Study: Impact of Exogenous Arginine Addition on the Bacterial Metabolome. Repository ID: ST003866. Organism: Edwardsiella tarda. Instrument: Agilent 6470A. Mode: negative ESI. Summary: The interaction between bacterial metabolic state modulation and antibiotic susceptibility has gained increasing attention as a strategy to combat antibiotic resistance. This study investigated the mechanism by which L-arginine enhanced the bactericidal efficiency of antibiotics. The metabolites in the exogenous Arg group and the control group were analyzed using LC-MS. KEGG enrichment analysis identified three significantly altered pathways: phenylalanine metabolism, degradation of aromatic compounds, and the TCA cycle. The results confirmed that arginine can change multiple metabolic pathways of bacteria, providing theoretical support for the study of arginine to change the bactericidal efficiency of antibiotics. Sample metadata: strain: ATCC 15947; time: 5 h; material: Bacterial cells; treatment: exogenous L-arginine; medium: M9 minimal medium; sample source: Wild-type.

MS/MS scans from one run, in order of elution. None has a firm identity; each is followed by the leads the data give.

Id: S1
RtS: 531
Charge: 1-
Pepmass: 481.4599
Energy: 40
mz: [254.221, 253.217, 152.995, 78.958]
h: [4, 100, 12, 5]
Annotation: Formula candidates: C31H61O3- 0.74. The first would be C31H62O3 as [M-H]-. The spectrum may be mixed.

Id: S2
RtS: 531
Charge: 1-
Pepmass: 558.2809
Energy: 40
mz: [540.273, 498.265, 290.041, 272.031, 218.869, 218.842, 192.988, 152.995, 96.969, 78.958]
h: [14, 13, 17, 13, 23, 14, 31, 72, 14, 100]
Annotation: Likely the lipid LPS 19:1 (C25H48NO9P, [M+Na-2H]-). This ion alone may not settle the call.

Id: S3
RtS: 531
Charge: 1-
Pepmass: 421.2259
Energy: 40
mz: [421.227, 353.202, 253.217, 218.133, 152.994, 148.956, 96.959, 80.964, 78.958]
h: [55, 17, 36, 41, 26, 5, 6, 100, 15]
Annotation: Fragment formulas: 253.217 C16H29O2-, 80.964 HO3S-. Best ion formula, uncertain: C20H37O7S-. The spectrum may be mixed.
Candidates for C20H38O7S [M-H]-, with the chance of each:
  Docusate, CCCCC(CC)COC(=O)CC(C(=O)OCC(CC)CCCC)S(=O)(=O)O 45%
  other 55%

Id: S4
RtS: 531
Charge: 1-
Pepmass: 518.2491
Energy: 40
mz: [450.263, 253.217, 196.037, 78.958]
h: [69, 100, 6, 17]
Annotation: Best ion formula, uncertain: C24H41NO9P-. This ion alone may not settle the call.

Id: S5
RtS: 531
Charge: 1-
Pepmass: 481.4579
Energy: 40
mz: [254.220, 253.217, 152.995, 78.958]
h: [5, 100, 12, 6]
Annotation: Formula candidates: C31H61O3- 0.42. The spectrum may be mixed.

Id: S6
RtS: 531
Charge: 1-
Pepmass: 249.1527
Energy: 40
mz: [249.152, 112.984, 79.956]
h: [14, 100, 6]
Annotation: The ion is C12H25O3S-. Some main peaks are unassigned, so the spectrum may be mixed. The spectrum may be mixed.

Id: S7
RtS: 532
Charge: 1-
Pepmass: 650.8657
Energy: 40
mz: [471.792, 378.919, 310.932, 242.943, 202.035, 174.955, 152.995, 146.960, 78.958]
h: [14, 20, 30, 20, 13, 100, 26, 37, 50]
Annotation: Reads as inorganic or metal-containing ion.

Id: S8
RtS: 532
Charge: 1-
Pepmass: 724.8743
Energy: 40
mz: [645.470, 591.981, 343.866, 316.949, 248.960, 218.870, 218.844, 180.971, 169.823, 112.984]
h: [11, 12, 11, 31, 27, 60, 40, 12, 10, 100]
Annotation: Reads as salt cluster ion (C11H7O18F6Na8-). A better scan would help confirm this.

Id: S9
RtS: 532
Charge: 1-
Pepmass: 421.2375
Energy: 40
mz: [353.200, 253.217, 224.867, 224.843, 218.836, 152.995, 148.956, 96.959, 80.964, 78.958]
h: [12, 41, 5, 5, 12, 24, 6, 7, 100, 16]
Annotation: The ion is C20H38O7P-. A better scan would help confirm this. The spectrum may be mixed.

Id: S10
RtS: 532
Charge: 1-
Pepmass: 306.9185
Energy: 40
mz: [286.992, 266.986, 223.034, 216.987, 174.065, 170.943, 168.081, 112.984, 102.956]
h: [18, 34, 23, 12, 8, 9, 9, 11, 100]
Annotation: Reads as inorganic or metal-containing ion.

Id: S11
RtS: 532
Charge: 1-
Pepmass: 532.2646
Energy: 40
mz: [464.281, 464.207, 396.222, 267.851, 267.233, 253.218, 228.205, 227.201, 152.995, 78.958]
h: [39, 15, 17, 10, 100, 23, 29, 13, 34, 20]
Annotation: Best ion formula, uncertain: C25H43NO9P-. This ion alone may not settle the call. The spectrum may be mixed.

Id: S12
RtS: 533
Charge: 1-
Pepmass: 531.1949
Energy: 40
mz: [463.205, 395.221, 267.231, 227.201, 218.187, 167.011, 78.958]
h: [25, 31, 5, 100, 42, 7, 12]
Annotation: Formula candidates: C24H37O9P2- 0.09.

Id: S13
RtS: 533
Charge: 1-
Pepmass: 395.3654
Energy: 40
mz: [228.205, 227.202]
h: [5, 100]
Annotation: Formula candidates: C24H47N2O2- 0.10. The spectrum may be mixed.

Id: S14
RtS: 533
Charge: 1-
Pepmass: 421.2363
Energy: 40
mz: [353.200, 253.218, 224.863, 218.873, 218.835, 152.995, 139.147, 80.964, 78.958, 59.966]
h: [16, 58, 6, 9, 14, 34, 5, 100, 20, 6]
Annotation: Assigned ions: 253.218 C16H29O2-, 152.995 C3H6O5P-, 139.147 C10H19-, 78.958 O3P-. Best ion formula, uncertain: C20H38O7P-. The spectrum may be mixed.

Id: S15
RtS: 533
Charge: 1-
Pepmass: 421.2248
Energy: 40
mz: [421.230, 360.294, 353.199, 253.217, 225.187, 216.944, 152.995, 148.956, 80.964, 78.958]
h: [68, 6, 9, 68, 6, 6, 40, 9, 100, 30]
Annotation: Unknown. The spectrum may be mixed.

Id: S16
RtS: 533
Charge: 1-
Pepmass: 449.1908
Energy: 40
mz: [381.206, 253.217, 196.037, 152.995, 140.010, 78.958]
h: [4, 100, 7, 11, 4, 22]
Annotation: Best ion formula, uncertain: C18H35NaO9P-. This ion alone may not settle the call. The spectrum may be mixed.

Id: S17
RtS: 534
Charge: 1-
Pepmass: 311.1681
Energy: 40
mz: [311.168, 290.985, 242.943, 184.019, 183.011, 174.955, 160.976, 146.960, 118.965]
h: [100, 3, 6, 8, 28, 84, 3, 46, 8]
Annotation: The ion is C17H27O3S-. A better scan would help confirm this. Some main peaks are unassigned, so the spectrum may be mixed. The spectrum may be mixed.

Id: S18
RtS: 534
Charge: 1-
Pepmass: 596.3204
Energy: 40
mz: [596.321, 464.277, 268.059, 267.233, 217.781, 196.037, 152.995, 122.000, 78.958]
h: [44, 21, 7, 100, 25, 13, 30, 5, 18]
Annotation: Fragments: 464.277 C22H43NO7P-, 267.233 C17H31O2-, 152.995 C3H6O5P-. Likely formula C27H52NO11P ([M-H]-, ion C27H51NO11P-). Class: Glycerophospholipids.

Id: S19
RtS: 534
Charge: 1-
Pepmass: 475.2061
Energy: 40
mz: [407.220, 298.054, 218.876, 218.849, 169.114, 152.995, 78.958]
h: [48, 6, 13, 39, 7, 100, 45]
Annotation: Tentatively the lipid LPA 16:1 (C19H37O7P, [M-H+HCOONa]-). This ion alone may not settle the call.

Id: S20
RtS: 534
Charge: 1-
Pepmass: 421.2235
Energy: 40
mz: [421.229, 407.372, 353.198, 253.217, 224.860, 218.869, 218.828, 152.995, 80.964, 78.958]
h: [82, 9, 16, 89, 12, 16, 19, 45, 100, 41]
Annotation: Likely formula C20H38O7S ([M-H]-, ion C20H37O7S-). Class: Fatty Acyls. A better scan would help confirm this. The spectrum may be mixed.
Candidates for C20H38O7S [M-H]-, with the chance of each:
  Docusate, CCCCC(CC)COC(=O)CC(C(=O)OCC(CC)CCCC)S(=O)(=O)O 30%
  2,3-bis(2-ethylhexyl)-2-sulfobutanedioic acid, CCCCC(CC)CC(C(=O)O)C(CC(CC)CCCC)(C(=O)O)S(=O)(=O)O 9%
  1,4-dioctoxy-1,4-dioxobutane-2-sulfonic acid, CCCCCCCCOC(=O)CC(C(=O)OCCCCCCCC)S(=O)(=O)O 8%
  1,4-di(octan-2-yloxy)-1,4-dioxobutane-2-sulfonic acid, CCCCCCC(C)OC(=O)CC(C(=O)OC(C)CCCCCC)S(=O)(=O)O 6%
  1,4-di(octan-3-yloxy)-1,4-dioxobutane-2-sulfonic acid, CCCCCC(CC)OC(=O)CC(C(=O)OC(CC)CCCCC)S(=O)(=O)O 5%
  other 42%

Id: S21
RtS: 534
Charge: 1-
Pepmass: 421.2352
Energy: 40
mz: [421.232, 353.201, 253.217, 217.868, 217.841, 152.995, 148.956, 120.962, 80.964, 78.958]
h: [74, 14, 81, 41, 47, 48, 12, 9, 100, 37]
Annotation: The ion is C20H38O7P-. A better scan would help confirm this. The spectrum may be mixed.

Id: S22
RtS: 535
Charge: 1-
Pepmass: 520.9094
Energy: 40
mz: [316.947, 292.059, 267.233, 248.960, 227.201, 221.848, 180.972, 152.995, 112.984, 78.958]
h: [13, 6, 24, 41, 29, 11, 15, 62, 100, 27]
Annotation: Reads as inorganic or metal-containing ion.

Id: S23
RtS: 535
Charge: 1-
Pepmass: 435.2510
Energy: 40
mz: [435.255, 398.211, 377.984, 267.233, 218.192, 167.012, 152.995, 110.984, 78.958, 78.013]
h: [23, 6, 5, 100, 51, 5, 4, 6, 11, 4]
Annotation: Peaks explained: 267.233 C17H31O2-, 110.984 CH4O4P-, 78.958 O3P-. Likely the lipid LPA 18:1 (C21H41O7P, [M-H]-).

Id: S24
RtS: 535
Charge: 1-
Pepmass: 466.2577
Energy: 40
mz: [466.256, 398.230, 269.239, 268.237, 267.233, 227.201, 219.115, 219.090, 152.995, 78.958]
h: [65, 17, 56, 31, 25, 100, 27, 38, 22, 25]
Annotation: Assigned ions: 398.230 C17H37NO7P-, 267.233 C17H31O2-, 227.201 C14H27O2-, 152.995 C3H6O5P-, 78.958 O3P-. Tentatively the lipid PE 16:0 (C21H42NO8P, [M-H]-). The spectrum may be mixed.

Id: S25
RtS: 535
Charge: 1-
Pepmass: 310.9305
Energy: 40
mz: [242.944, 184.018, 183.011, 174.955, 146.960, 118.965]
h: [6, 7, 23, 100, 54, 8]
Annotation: Reads as inorganic or metal-containing ion.

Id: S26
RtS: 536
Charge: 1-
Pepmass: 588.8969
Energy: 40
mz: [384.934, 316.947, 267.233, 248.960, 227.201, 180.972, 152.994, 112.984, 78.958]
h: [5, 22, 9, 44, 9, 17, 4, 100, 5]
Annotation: Reads as inorganic or metal-containing ion.

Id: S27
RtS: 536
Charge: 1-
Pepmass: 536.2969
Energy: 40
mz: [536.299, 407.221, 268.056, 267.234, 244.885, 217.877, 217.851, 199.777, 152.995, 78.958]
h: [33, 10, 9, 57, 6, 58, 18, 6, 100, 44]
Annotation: Fragments: 267.234 C17H31O2-, 152.995 C3H6O5P-. Likely the lipid LPS 19:1 (C25H48NO9P, [M-H]-).

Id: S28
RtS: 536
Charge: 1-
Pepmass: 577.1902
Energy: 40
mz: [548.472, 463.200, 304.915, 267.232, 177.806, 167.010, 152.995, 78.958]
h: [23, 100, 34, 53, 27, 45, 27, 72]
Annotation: Formula candidates: C21H38O16P- 0.45.

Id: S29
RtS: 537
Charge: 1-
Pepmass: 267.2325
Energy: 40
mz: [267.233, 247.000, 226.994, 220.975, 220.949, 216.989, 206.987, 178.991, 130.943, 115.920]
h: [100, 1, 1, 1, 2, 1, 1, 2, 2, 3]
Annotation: The ion is C17H31O2-. A better scan would help confirm this.

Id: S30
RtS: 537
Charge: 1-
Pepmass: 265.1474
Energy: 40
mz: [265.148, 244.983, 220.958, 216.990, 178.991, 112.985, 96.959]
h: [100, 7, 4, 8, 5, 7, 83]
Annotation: [M-H]- of C12H26O4S; probably Dodecyl sulfate, CCCCCCCCCCCCOS(=O)(=O)O or a near isomer. Class: Organic sulfuric acids and derivatives.
Candidates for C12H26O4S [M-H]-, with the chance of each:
  Dodecyl sulfate, CCCCCCCCCCCCOS(=O)(=O)O 89%
  other 11%

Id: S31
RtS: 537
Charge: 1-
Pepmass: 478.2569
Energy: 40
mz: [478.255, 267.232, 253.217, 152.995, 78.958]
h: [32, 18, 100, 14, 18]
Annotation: Main product ions: 267.232 C17H31O2-, 253.217 C16H29O2-, 152.995 C3H6O5P-, 78.958 O3P-. Likely formula C22H42NO8P ([M-H]-, ion C22H41NO8P-).
Candidates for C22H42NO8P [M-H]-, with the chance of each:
  CCCCCCC=CCCCCCCCC(=O)OCCCOP(=O)(O)OCC(N)C(=O)O 9%
  CCCCCCC=CCCCCCCCC(=O)OCC(O)COP(=O)(O)OCCNC=O (in silico) 5%
  CCCCCC=CCCCCCCCC(=O)NCCOP(=O)(O)OCC(O)COC(C)=O 4%
  CCCCC=CCCCCCCCC(=O)NCCOP(=O)(O)OCC(O)COC(=O)CC 4%
  CCCC=CCCCCCCCC(=O)NCCOP(=O)(O)OCC(O)COC(=O)CCC 3%
  other 75%

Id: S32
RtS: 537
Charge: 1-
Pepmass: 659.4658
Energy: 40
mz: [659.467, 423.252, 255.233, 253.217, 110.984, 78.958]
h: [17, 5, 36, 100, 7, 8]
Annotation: Fragment formulas: 255.233 C16H31O2-, 253.217 C16H29O2-, 78.958 O3P-. Likely formula C36H69O8P ([M-H]-, ion C36H68O8P-). Class: Glycerophospholipids.
Candidates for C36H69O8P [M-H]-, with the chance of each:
  CCCCC=CCCCCCCCCCC(=O)OC(COC(=O)CCCCCCCCCCCCCCC)COP(=O)(O)OC 29%
  other 71%

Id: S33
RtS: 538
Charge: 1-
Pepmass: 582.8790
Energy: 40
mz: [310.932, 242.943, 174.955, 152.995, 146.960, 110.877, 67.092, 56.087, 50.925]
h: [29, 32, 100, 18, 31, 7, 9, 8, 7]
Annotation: Reads as inorganic or metal-containing ion.

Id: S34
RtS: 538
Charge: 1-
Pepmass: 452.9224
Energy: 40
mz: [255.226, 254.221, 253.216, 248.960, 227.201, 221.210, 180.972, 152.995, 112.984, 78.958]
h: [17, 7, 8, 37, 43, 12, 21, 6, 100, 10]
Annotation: Reads as inorganic or metal-containing ion.
